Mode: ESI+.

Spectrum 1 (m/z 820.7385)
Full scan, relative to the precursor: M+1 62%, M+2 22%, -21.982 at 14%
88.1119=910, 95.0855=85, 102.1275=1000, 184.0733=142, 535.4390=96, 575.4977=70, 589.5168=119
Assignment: Best ion formula, uncertain: C51H98NO6+. Likely class: Glycerolipids. (p = 0.75). Observed at 19.6 min. CE 30.
Annotated peaks: 589.5168 C38H69O4+ | 184.0733 C9H12O4+• | 95.0855 C7H11+

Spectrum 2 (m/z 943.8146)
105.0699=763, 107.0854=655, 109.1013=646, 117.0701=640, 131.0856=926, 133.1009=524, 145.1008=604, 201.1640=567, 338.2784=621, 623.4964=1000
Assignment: The ion is C59H108NO7+. Likely class: Glycerolipids. What was isolated is the M+1 isotope of that ion. (p = 0.96) The spectrum may be mixed. Observed at 19.7 min. CE 30.

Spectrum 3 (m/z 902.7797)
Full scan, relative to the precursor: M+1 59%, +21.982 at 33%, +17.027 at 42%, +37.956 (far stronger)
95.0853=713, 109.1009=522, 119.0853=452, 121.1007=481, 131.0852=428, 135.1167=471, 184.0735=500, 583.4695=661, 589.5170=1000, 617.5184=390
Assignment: By mass alone: 135.1167 C10H15+, 131.0852 C10H11+, 121.1007 C9H13+, 119.0853 C9H11+, 109.1009 C8H13+, 95.0853 C7H11+. No confident formula. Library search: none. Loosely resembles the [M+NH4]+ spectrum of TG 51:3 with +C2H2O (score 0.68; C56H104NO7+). Observed at 19.7 min. CE 30.

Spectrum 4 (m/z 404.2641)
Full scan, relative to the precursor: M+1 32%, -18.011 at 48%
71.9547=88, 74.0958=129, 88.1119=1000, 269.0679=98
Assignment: Best ion formula, uncertain: C20H38NO7+. (p = 0.51). Observed at 19.6 min. CE 30.
Annotated peaks: 88.1119 C5H14N+ | 74.0958 C4H12N+

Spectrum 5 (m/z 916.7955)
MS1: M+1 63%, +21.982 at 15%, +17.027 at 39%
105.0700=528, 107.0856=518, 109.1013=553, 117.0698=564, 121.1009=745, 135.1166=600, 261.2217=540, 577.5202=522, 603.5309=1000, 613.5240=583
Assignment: Best ion formula, uncertain: C57H106NO7+. A better scan would help confirm this. (p = 0.72). Observed at 19.6 min. CE 30.
Annotated peaks: 261.2217 C18H29O+ | 135.1166 C10H15+ | 121.1009 C9H13+ | 117.0698 C9H9+ | 109.1013 C8H13+ | 107.0856 C8H11+ | 105.0700 C8H9+

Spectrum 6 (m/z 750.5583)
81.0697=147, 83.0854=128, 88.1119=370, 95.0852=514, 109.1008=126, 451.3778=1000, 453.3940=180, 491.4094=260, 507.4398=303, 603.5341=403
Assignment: By mass alone: 109.1008 C8H13+, 95.0852 C7H11+, 88.1119 C5H14N+, 83.0854 C6H11+, 81.0697 C6H9+. Formula candidates: C47H77NO4P+, score 0.17. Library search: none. The spectrum may be mixed. Observed at 19.7 min. CE 30.

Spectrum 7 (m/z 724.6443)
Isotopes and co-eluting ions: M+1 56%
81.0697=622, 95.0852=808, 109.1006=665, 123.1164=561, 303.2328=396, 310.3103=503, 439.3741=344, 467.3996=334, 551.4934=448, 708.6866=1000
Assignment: Best ion formula, uncertain: C44H86NO6+. (p = 0.56). Observed at 19.7 min. CE 30.
Annotated peaks: 310.3103 C20H40NO+ | 123.1164 C9H15+ | 109.1006 C8H13+ | 95.0852 C7H11+ | 81.0697 C6H9+

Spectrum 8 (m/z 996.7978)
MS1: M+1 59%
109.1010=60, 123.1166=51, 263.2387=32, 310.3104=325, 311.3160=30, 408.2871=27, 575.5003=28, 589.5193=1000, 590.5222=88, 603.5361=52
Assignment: [M+H]+ of C58H110NO9P; a weak lead is CCCCCC=CCC=CCCCCCCCC(=O)OC(COC(=O)CCCCCCCCCCCCCCCC)COP(=O)(O)OCCNC(=O)CCCCCCCCCCCCCCCCC or something close to it. Likely class: Glycerophospholipids. (p = 0.53). Observed at 19.6 min. CE 30.
Possible structures for C58H110NO9P [M+H]+ (probability): 0.19 CCCCCC=CCC=CCCCCCCCC(=O)OC(COC(=O)CCCCCCCCCCCCCCCC)COP(=O)(O)OCCNC(=O)CCCCCCCCCCCCCCCCC | 0.13 CCCCCC=CCC=CCCCCCCCC(=O)OCC(COP(=O)(O)OCCNC(=O)CCCCCCCCCCCCCCCCC)OC(=O)CCCCCCCCCCCCCCCC | 0.68 other
Annotated peaks: 589.5193 C38H69O4+ | 310.3104 C20H40NO+ | 123.1166 C9H15+ | 109.1010 C8H13+

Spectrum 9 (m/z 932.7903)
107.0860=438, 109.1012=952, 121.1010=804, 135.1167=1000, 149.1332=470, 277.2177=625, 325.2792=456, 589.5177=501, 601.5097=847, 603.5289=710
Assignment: The ion is C57H106NO8+. The spectrum may be mixed. Observed at 19.7 min. CE 30.

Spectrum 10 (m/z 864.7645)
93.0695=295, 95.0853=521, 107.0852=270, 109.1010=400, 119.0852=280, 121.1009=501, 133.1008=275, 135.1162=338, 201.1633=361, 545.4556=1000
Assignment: By mass alone: 135.1162 C10H15+, 133.1008 C10H13+, 121.1009 C9H13+, 119.0852 C9H11+, 109.1010 C8H13+, 107.0852 C8H11+, 95.0853 C7H11+, 93.0695 C7H9+. No confident formula. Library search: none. The spectrum may be mixed. Observed at 19.7 min. CE 30.

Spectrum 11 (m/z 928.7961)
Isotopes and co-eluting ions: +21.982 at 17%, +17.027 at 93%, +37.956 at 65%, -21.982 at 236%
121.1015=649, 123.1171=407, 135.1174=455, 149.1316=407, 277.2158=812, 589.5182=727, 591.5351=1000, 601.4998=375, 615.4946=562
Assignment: Best ion formula, uncertain: C58H106NO7+. A better scan would help confirm this. (p = 0.70). Observed at 19.6 min. CE 30.
Possible structures for C58H102O7 [M+NH4]+ (probability): 0.07 CCCCCCCCCCC=CCCCCCCCCCCCC(=O)OCC1OC(OC2CCC3(C)C(=CCC4C3CCC3(C)C(C(C)CCC(C)C(C)C)CCC43)C2)C(O)C(O)C1O | 0.04 CCCCCCCCCCCCCCCCCCCCCCCC(=O)OCC1OC(OC2CCC3(C)C(=CCC4C3CCC3(C)C(C(C)C=CC(C)C(C)C)CCC43)C2)C(O)C(O)C1O | 0.03 CCCCCCCCCCCCCCCCCCCCCCC(=O)OCC1OC(OC2CCC3(C)C(=CCC4C3CCC3(C)C(C(C)C=CC(CC)C(C)C)CCC43)C2)C(O)C(O)C1O | 0.86 other
Annotated peaks: 591.5351 C38H71O4+ | 589.5182 C38H69O4+ | 277.2158 C18H29O2+ | 149.1316 C11H17+ | 135.1174 C10H15+ | 123.1171 C9H15+ | 121.1015 C9H13+

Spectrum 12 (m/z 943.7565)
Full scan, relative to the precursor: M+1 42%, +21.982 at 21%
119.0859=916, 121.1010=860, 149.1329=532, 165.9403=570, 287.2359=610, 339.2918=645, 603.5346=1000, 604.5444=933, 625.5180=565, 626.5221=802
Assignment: Best ion formula, uncertain: C61H100NO6+. What was isolated is the M+1 isotope of that ion. (p = 0.70). Observed at 19.6 min. CE 30.

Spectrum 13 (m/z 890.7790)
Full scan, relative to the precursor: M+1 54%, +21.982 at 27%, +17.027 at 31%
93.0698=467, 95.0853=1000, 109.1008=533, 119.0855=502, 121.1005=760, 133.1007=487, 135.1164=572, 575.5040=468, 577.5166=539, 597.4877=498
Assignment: Best ion formula, uncertain: C55H104NO7+. Observed at 19.6 min. CE 30.
Annotated peaks: 577.5166 C37H69O4+ | 135.1164 C10H15+ | 133.1007 C10H13+ | 121.1005 C9H13+ | 119.0855 C9H11+ | 109.1008 C8H13+ | 95.0853 C7H11+ | 93.0698 C7H9+

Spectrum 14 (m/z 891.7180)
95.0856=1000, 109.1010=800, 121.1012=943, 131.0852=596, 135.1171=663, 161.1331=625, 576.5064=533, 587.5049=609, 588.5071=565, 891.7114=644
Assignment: By mass alone: 131.0852 C10H11+, 121.1012 C9H13+, 109.1010 C8H13+, 95.0856 C7H11+. No confident formula. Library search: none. The spectrum may be mixed. Observed at 19.6 min. CE 30.

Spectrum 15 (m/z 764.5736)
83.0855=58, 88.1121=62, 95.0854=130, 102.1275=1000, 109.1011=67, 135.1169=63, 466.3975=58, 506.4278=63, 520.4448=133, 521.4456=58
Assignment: By mass alone: 135.1169 C10H15+, 109.1011 C8H13+, 102.1275 C6H16N+, 95.0854 C7H11+, 88.1121 C5H14N+, 83.0855 C6H11+. No confident formula. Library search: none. The spectrum may be mixed. Observed at 19.6 min. CE 30.

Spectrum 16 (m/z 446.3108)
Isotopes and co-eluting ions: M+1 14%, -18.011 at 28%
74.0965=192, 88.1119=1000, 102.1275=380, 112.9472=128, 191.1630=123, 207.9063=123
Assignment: Best ion formula, uncertain: C23H44NO7+. A better scan would help confirm this. (p = 0.72). Observed at 19.7 min. CE 30.
Annotated peaks: 191.1630 C10H23O3+ | 102.1275 C6H16N+ | 88.1119 C5H14N+ | 74.0965 C4H12N+

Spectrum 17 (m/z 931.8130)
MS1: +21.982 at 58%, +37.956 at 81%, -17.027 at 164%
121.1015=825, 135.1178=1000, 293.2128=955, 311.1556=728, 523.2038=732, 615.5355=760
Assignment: Best ion formula, uncertain: C58H108NO7+. What was isolated is the M+1 isotope of that ion. Observed at 19.6 min. CE 30.

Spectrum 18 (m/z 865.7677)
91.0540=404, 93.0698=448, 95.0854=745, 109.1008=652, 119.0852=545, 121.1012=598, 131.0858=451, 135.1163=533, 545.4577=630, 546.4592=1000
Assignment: By mass alone: 135.1163 C10H15+, 121.1012 C9H13+, 119.0852 C9H11+, 109.1008 C8H13+, 95.0854 C7H11+, 93.0698 C7H9+, 91.0540 C7H7+. Often a marker: 91.0540 (benzyl or tropylium); isomers are possible. No confident formula. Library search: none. The spectrum may be mixed. Observed at 19.7 min. CE 30.

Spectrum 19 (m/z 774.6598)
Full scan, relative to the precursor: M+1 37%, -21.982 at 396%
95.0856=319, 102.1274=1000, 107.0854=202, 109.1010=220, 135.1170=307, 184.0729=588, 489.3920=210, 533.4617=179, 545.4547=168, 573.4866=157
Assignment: By mass alone: 135.1170 C10H15+, 109.1010 C8H13+, 107.0854 C8H11+, 102.1274 C6H16N+, 95.0856 C7H11+. No confident formula. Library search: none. Observed at 19.6 min. CE 30.

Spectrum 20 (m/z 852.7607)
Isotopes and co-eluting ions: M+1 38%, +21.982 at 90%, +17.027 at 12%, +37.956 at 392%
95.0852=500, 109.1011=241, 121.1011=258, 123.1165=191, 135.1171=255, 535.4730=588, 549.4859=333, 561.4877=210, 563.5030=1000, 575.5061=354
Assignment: By mass alone: 123.1165 C9H15+, 121.1011 C9H13+, 109.1011 C8H13+, 95.0852 C7H11+. No confident formula. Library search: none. Observed at 19.6 min. CE 30.

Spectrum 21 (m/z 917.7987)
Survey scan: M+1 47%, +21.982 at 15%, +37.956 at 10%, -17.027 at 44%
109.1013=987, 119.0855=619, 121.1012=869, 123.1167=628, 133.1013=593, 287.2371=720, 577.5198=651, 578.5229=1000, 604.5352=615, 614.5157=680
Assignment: Best ion formula, uncertain: C57H106NO7+. Likely class: Glycerolipids. What was isolated is the M+1 isotope of that ion. (p = 0.74). Observed at 19.6 min. CE 30.

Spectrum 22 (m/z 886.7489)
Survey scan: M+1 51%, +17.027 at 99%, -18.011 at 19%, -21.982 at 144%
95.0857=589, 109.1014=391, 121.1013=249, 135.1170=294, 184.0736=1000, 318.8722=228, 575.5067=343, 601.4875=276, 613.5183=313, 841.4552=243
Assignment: By mass alone: 121.1013 C9H13+, 109.1014 C8H13+, 95.0857 C7H11+. No confident formula. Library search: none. Observed at 19.6 min. CE 30.

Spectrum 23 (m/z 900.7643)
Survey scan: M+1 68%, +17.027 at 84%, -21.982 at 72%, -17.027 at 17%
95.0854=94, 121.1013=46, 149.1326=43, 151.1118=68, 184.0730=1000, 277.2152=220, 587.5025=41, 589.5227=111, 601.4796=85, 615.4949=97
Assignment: By mass alone: 151.1118 C10H15O+, 95.0854 C7H11+. No confident formula. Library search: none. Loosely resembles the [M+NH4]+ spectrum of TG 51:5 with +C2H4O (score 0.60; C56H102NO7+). Observed at 19.7 min. CE 30.

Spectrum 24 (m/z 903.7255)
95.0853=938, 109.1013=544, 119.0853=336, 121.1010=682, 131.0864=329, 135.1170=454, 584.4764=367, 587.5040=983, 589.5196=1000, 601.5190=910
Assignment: The ion is C58H96NO6+. Likely class: Glycerolipids. What was isolated is the M+1 isotope of that ion. (p = 0.93) The spectrum may be mixed. Observed at 19.6 min. CE 30.

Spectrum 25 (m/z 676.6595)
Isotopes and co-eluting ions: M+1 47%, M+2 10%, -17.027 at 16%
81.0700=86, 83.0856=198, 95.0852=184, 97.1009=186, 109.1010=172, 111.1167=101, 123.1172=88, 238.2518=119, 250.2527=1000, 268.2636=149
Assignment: C44H86NO3+; most likely C44H85NO3 as [M+H]+. No structure assigned. Likely class: Sphingolipids. (p = 0.90). Observed at 19.7 min. CE 30.
Annotated peaks: 268.2636 C17H34NO+ | 250.2527 C17H32N+ | 238.2518 C16H32N+ | 123.1172 C9H15+ | 111.1167 C8H15+ | 109.1010 C8H13+ | 97.1009 C7H13+ | 95.0852 C7H11+ | 83.0856 C6H11+ | 81.0700 C6H9+

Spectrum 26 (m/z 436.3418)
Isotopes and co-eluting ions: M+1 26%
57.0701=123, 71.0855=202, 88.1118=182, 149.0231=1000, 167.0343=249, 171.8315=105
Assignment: C26H46NO4+; most likely C26H42O4 as [M+NH4]+. No structure assigned. Likely class: Benzene and substituted derivatives. (p = 0.91). Observed at 19.7 min. CE 30.
Possible structures for C26H42O4 [M+NH4]+ (probability): 0.11 Dinonyl phthalate, CCCCCCCCCOC(=O)c1ccccc1C(=O)OCCCCCCCCC | 0.05 Octyl decyl phthalate, CCCCCCCCCCOC(=O)c1ccccc1C(=O)OCCCCCCCC | 0.04 1-O-heptyl 2-O-undecyl benzene-1,2-dicarboxylate, CCCCCCCCCCCOC(=O)c1ccccc1C(=O)OCCCCCCC | 0.03 bis(2-ethylheptyl) benzene-1,2-dicarboxylate, CCCCCC(CC)COC(=O)c1ccccc1C(=O)OCC(CC)CCCCC | 0.77 other
Annotated peaks: 167.0343 C8H7O4+ | 149.0231 C8H5O3+ | 71.0855 C5H11+ | 57.0701 C4H9+

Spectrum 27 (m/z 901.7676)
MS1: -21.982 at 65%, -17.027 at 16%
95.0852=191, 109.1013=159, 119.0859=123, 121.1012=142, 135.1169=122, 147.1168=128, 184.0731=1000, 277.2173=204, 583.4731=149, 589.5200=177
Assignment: By mass alone: 147.1168 C11H15+, 135.1169 C10H15+, 121.1012 C9H13+, 109.1013 C8H13+, 95.0852 C7H11+. No confident formula. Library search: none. Observed at 19.7 min. CE 30.

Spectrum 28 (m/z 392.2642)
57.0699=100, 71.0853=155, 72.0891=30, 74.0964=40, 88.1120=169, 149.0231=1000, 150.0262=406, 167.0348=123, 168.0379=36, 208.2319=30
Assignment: Best ion formula, uncertain: C19H38NO7+. Another ion of the same compound would help confirm this. (p = 0.61) The spectrum may be mixed. Observed at 19.7 min. CE 30.
Annotated peaks: 149.0231 C8H5O3+ | 88.1120 C5H14N+ | 74.0964 C4H12N+ | 71.0853 C5H11+ | 57.0699 C4H9+

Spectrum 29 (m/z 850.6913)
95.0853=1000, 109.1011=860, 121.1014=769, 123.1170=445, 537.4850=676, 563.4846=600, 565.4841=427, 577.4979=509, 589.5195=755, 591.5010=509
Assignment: Best ion formula, uncertain: C54H92NO6+. (p = 0.81) The spectrum may be mixed. Observed at 19.6 min. CE 30.
Annotated peaks: 591.5010 C40H65NO2+• | 589.5195 C41H67NO+• | 577.4979 C40H65O2+ | 565.4841 C38H63NO2+• | 537.4850 C34H65O4+ | 123.1170 C9H15+ | 121.1014 C9H13+ | 109.1011 C8H13+ | 95.0853 C7H11+

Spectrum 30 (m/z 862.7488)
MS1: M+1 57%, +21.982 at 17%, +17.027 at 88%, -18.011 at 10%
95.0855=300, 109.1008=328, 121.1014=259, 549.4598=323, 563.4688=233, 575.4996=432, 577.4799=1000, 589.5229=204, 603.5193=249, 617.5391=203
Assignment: Best ion formula, uncertain: C53H100NO7+. A better scan would help confirm this. (p = 0.81). Observed at 19.6 min. CE 30.
Annotated peaks: 603.5193 C35H71O7+ | 577.4799 C36H65O5+ | 121.1014 C9H13+ | 109.1008 C8H13+ | 95.0855 C7H11+

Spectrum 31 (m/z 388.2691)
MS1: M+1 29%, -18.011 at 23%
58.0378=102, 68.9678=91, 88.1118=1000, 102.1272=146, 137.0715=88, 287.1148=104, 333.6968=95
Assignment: Best ion formula, uncertain: C20H38NO6+. (p = 0.66). Observed at 19.6 min. CE 30.
Possible structures for C20H34O6 [M+NH4]+ (probability): 0.13 TXB2, CCCCCC(O)C=CC1OC(O)CC(O)C1CC=CCCCC(=O)O | 0.87 other
Annotated peaks: 102.1272 C6H16N+ | 88.1118 C5H14N+

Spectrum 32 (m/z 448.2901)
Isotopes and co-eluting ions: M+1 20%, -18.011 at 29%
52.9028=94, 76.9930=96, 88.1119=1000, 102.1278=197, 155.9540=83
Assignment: By mass alone: 102.1278 C6H16N+, 88.1119 C5H14N+. Formula candidates: C22H42NO8+, score 0.61. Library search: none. Observed at 19.7 min. CE 30.

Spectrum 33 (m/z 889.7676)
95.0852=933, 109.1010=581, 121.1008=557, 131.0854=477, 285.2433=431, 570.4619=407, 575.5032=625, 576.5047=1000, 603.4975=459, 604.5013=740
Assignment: Best ion formula, uncertain: C55H102NO7+. Likely class: Glycerolipids. What was isolated is the M+1 isotope of that ion. (p = 0.86) The spectrum may be mixed. Observed at 19.6 min. CE 30.

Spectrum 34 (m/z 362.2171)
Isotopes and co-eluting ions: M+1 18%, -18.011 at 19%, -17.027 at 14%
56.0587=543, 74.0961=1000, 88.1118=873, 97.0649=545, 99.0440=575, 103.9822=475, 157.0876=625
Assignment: Best ion formula, uncertain: C17H32NO7+. A better scan would help confirm this. (p = 0.85). Observed at 19.6 min. CE 30.
Annotated peaks: 157.0876 C11H11N+• | 99.0440 C5H7O2+ | 97.0649 C6H9O+

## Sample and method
Organism: Caenorhabditis elegans
Instrument: Thermo Orbitrap ID-X Tribrid
Method: positive mode lipidomics, C18
Medium: NGM plates with OP50, 51 mM NaCl
Genotype: wild type
Material: whole worms (day 1 adults)
Time: day 1 adult
This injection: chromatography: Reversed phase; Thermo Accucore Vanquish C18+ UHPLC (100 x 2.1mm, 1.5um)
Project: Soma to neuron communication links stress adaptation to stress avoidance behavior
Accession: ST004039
